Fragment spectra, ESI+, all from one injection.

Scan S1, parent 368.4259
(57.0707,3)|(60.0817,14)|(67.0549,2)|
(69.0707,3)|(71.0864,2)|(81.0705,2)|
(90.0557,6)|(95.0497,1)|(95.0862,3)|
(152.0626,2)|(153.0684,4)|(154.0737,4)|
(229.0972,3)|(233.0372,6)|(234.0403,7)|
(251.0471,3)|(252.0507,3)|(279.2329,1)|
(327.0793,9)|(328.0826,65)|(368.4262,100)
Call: Tentative composition C25H54N+. This scan alone may not settle the call. Retention 22.7 min.

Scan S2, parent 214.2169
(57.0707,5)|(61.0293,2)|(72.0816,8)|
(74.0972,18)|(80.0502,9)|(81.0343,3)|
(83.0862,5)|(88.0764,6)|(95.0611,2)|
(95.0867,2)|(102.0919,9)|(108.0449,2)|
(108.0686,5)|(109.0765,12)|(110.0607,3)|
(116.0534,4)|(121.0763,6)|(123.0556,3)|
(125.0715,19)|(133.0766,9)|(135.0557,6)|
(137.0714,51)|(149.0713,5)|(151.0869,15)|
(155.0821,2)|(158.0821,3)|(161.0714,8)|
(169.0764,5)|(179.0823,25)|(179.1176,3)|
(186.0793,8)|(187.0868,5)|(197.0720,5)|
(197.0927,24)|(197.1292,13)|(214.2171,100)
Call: Tentative composition C13H28NO+. Much of the strong signal is not assigned to this ion. Retention 22.7 min.

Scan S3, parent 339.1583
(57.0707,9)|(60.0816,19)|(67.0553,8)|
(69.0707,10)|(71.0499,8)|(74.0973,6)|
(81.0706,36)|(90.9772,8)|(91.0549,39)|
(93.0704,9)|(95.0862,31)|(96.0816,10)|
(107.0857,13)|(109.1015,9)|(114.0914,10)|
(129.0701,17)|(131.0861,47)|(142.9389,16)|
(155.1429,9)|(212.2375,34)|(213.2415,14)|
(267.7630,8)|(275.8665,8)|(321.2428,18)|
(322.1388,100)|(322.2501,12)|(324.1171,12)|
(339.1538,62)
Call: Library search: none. No formula scored well. By mass alone: 131.0861 C10H11+, 109.1015 C8H13+, 107.0857 C8H11+, 96.0816 C6H10N+, 95.0862 C7H11+, 93.0704 C7H9+, 91.0549 C7H7+, 81.0706 C6H9+, 71.0499 C4H7O+, 69.0707 C5H9+. Commonly read as 91.0549 (benzyl or tropylium), though other structures fit. Retention 22.7 min.

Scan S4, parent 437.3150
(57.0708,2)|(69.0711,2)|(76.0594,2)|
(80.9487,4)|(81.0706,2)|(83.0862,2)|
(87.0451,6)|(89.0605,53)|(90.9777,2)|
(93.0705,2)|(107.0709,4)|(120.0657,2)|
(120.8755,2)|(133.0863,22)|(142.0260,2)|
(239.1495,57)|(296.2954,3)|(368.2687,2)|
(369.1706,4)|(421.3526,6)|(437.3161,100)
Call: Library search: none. No formula scored well. By mass alone: 133.0863 C6H13O3+, 107.0709 C4H11O3+, 89.0605 C4H9O2+. Commonly read as 133.0863 (polyethylene glycol unit), 89.0605 (polyethylene glycol unit), though other structures fit. Retention 22.7 min.

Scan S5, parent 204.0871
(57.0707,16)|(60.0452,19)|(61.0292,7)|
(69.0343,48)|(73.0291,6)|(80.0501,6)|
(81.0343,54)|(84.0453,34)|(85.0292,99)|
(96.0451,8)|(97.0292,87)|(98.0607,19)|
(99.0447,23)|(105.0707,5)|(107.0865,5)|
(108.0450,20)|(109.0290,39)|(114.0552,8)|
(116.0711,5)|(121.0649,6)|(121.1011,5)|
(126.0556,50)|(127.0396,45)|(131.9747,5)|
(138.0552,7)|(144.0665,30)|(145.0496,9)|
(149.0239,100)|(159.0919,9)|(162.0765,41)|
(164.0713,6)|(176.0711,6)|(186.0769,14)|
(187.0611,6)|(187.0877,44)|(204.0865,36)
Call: Ion formula C8H14NO5+; adduct and structure open. Retention 22.7 min.
Peak formulas, by exact mass: 57.0707 C4H9+ | 60.0452 C2H6NO+ | 61.0292 C2H5O2+ | 69.0343 C4H5O+ | 73.0291 C3H5O2+ | 80.0501 C5H6N+ | 81.0343 C5H5O+ | 84.0453 C4H6NO+ | 85.0292 C4H5O2+ | 96.0451 C5H6NO+ | 97.0292 C5H5O2+ | 98.0607 C5H8NO+ | 99.0447 C5H7O2+ | 108.0450 C6H6NO+ | 109.0290 C6H5O2+ | 114.0552 C5H8NO2+ | 116.0711 C5H10NO2+ | 126.0556 C6H8NO2+ | 127.0396 C6H7O3+ | 138.0552 C7H8NO2+ | 144.0665 C6H10NO3+ | 145.0496 C6H9O4+ | 162.0765 C6H12NO4+ | 186.0769 C8H12NO4+ | 187.0611 C8H11O5+ | 204.0865 C8H14NO5+ (precursor)

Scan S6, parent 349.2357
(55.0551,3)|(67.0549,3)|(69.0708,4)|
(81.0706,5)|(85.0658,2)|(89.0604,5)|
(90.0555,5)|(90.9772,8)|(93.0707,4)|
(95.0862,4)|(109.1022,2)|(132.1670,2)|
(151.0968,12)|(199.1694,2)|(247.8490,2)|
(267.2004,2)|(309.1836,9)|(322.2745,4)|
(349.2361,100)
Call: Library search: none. No formula scored well. By mass alone: 95.0862 C7H11+, 93.0707 C7H9+, 90.0555 C3H8NO2+, 89.0604 C4H9O2+, 81.0706 C6H9+, 67.0549 C5H7+. Commonly read as 89.0604 (polyethylene glycol unit), though other structures fit. Retention 22.7 min.

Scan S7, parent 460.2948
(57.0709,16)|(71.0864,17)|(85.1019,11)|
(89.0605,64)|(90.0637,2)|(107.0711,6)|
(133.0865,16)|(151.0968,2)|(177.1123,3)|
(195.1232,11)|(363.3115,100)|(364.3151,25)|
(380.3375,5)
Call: [M+NH4]+ of C20H42O8S; a weak lead is CCCCCCCCCCCCOCCOCCOCCOCCOS(=O)(=O)O or something close to it. Retention 22.7 min.
Candidates for C20H42O8S [M+NH4]+, with the chance of each: CCCCCCCCCCCCOCCOCCOCCOCCOS(=O)(=O)O: 0.55 | something else: 0.45
Peak formulas, by exact mass: 57.0709 C4H9+ | 71.0864 C5H11+ | 85.1019 C6H13+ | 89.0605 C4H9O2+ | 107.0711 C4H11O3+ | 133.0865 C6H13O3+ | 195.1232 C8H19O5+ | 363.3115 C20H43O5+

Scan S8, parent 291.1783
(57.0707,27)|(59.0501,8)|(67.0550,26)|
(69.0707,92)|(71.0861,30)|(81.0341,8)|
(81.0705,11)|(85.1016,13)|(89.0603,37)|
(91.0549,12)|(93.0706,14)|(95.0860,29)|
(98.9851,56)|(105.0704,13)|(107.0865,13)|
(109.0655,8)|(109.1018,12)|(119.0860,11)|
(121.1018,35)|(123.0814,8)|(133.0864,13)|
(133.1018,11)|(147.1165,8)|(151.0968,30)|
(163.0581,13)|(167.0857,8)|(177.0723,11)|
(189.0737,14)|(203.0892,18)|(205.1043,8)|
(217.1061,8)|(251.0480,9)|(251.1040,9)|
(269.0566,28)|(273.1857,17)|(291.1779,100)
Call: Tentative composition C18H27OS+. This spectrum alone may not be enough to confirm it. Retention 22.7 min.
Peak formulas, by exact mass: 57.0707 C4H9+ | 59.0501 C3H7O+ | 67.0550 C5H7+ | 69.0707 C5H9+ | 71.0861 C5H11+ | 81.0341 C5H5O+ | 81.0705 C6H9+ | 85.1016 C6H13+ | 91.0549 C7H7+ | 93.0706 C7H9+ | 95.0860 C7H11+ | 105.0704 C8H9+ | 107.0865 C8H11+ | 109.0655 C7H9O+ | 109.1018 C8H13+ | 119.0860 C9H11+ | 121.1018 C9H13+ | 123.0814 C8H11O+ | 133.1018 C10H13+ | 163.0581 C10H11S+ | 189.0737 C12H13S+ | 203.0892 C13H15S+ | 217.1061 C14H17S+ | 291.1779 C18H27OS+ (precursor)

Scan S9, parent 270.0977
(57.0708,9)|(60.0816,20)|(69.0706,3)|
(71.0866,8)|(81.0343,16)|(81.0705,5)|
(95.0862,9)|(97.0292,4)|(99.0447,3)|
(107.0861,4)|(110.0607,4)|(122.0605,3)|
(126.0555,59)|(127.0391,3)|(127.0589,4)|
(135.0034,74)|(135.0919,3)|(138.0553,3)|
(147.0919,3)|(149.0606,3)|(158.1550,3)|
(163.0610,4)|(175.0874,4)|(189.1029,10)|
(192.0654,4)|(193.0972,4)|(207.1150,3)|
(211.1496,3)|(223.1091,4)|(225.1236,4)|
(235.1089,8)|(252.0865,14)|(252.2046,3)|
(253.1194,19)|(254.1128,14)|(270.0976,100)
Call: Tentative composition C12H16NO6+. This spectrum alone may not be enough to confirm it. Retention 22.7 min.

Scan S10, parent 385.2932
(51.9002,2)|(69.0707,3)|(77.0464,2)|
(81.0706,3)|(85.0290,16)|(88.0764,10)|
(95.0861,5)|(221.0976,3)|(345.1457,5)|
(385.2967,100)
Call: [M+Na]+ of C20H42O5; probably 3,6,9,12-Tetraoxatetracosan-1-ol, CCCCCCCCCCCCOCCOCCOCCOCCO or a near isomer. Class: Organooxygen compounds. Another ion of the same compound would help confirm this. Retention 22.8 min.
Peak formulas, by exact mass: 69.0707 C5H9+ | 81.0706 C6H9+ | 85.0290 C4H5O2+ | 95.0861 C7H11+ | 385.2967 C20H42NaO5+ (precursor)

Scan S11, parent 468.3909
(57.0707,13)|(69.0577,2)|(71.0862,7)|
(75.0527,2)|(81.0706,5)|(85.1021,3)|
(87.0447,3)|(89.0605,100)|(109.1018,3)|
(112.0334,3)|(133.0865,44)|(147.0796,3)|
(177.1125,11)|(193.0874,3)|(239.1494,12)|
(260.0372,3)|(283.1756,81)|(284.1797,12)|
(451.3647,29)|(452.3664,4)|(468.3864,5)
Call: C24H54NO7+; most likely C24H50O7 as [M+NH4]+. No structure assigned. Class: Organooxygen compounds. Retention 22.8 min.
Candidates for C24H50O7 [M+NH4]+, with the chance of each: Hexaethylene glycol monododecyl ether, CCCCCCCCCCCCOCCOCCOCCOCCOCCOCCO: 0.20 | CCCCCCCCCCC(C)OCCOCCOCCOCCOCCOCCO (in silico): 0.05 | something else: 0.75
Peak formulas, by exact mass: 57.0707 C4H9+ | 71.0862 C5H11+ | 81.0706 C6H9+ | 239.1494 C10H23O6+ | 451.3647 C24H51O7+ | 468.3864 C24H54NO7+ (precursor)

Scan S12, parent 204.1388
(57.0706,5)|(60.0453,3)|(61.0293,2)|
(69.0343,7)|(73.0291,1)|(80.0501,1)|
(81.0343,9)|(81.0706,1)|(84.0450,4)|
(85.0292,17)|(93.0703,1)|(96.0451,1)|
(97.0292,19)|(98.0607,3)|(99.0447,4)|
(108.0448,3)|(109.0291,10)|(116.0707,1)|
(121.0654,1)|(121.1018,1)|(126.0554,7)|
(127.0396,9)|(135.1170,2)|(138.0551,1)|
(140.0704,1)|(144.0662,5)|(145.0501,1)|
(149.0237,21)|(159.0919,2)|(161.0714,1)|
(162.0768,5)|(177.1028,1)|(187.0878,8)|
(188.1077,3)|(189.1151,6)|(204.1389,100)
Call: Tentative composition C13H18NO+. This spectrum alone may not be enough to confirm it. Retention 22.8 min.

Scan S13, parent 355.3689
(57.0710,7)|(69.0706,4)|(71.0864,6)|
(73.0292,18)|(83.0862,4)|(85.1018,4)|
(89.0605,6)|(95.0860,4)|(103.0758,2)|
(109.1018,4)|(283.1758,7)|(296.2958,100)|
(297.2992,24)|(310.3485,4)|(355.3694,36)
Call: [M]+ of C22H47N2O; a weak lead is 3-(hexadecanoylamino)propyl-trimethylazanium, CCCCCCCCCCCCCCCC(=O)NCCC[N+](C)(C)C or something close to it. Retention 22.8 min.
Candidates for C22H47N2O [M]+, with the chance of each: 3-(hexadecanoylamino)propyl-trimethylazanium, CCCCCCCCCCCCCCCC(=O)NCCC[N+](C)(C)C: 0.63 | something else: 0.37
Peak formulas, by exact mass: 57.0710 C4H9+ | 71.0864 C5H11+ | 85.1018 C6H13+ | 95.0860 C7H11+ | 296.2958 C19H38NO+ | 355.3694 C22H47N2O+ (precursor)

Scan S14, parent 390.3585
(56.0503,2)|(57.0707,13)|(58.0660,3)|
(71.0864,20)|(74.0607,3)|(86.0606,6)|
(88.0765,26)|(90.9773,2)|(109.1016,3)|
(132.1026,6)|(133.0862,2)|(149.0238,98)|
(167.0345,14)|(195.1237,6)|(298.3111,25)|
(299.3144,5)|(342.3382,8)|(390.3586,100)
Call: Ion formula C22H48NO4+; adduct and structure open. Retention 22.8 min.

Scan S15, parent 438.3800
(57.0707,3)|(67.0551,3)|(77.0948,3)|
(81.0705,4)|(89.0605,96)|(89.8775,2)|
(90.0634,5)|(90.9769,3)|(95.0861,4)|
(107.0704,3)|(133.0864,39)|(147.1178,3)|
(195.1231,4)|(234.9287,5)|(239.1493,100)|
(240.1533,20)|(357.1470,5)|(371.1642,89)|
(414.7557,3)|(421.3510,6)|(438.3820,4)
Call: C23H52NO6+; most likely C23H48O6 as [M+NH4]+. No structure assigned. This scan alone may not settle the call. Retention 22.8 min.
Candidates for C23H48O6 [M+NH4]+, with the chance of each: 2-[2-[2-[2-(2-tridecoxyethoxy)ethoxy]ethoxy]ethoxy]ethanol, CCCCCCCCCCCCCOCCOCCOCCOCCOCCO: 0.10 | something else: 0.90
Peak formulas, by exact mass: 239.1493 C10H23O6+ | 438.3820 C23H52NO6+ (precursor)

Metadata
Organism: Cyrtopodium glutiniferum
Mass spectrometer: Q Exactive Plus
Study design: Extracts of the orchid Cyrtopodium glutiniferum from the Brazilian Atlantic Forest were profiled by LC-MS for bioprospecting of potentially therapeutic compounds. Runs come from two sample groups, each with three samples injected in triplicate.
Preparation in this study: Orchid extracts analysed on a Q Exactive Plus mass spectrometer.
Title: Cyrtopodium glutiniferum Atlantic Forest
